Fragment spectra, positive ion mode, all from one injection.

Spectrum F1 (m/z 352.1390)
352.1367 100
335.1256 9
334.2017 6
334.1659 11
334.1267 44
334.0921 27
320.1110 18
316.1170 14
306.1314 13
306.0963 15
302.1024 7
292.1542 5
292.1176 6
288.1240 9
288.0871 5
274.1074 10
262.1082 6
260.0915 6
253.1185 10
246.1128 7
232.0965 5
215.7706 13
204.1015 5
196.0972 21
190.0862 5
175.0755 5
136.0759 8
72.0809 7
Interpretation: Ion formula probably C17H22NO7+. Observed at 502 s.

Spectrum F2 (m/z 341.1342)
341.1377 100 C15H21N2O7+ (precursor)
324.1084 38 C15H18NO7+ (loss of NH3)
323.1263 36
323.1115 76
323.0765 36
305.1007 91
295.1149 62
295.0802 42
282.1576 32
277.1066 88
277.0707 44 C14H13O6+ (loss of CH8N2O)
263.0898 33
259.0969 66
249.1115 40 C14H17O4+ (loss of CH4N2O3)
249.0762 34 C13H13O5+ (loss of C2H8N2O2)
235.0967 29 C13H15O4+ (loss of C2H6N2O3)
233.1174 28 C14H17O3+ (loss of CH4N2O4)
231.1019 57 C14H15O3+ (loss of CH6N2O4)
217.0863 49 C13H13O3+ (loss of C2H8N2O4)
215.1069 31 C14H15O2+ (loss of CH6N2O5)
213.0910 30 C14H13O2+ (loss of CH8N2O5)
205.0859 30 C12H13O3+ (loss of C3H8N2O4)
203.1066 29 C13H15O2+ (loss of C2H6N2O5)
203.0712 29 C12H11O3+ (loss of C3H10N2O4)
191.0703 27 C11H11O3+ (loss of C4H10N2O4)
189.0914 31 C12H13O2+ (loss of C3H8N2O5)
177.0913 26 C11H13O2+ (loss of C4H8N2O5)
175.0752 31 C11H11O2+ (loss of C4H10N2O5)
Interpretation: Ion formula probably C15H21N2O7+. Another ion of the same compound would help confirm this. Confidence 0.68. Observed at 499 s.

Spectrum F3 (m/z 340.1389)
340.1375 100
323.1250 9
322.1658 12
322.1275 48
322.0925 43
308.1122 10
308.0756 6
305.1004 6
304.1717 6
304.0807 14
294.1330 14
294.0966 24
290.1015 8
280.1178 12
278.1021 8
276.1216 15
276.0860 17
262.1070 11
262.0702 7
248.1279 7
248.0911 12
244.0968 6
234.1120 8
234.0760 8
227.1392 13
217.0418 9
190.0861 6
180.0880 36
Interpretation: Ion formula probably C16H22NO7+. This scan alone may not settle the call. Observed at 495 s.

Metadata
Listed for the study as a whole: Synechococcus, environmental samples
Acquired on: Q Exactive HF
Preparation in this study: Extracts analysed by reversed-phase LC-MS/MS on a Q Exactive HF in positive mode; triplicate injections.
Method: positive mode LC-MS/MS, Q Exactive HF
Material: marine dissolved organic matter
Study: DOM Interlab-LCMS 2021 - Lab24
Keywords: InterLab Study, DOM
MassIVE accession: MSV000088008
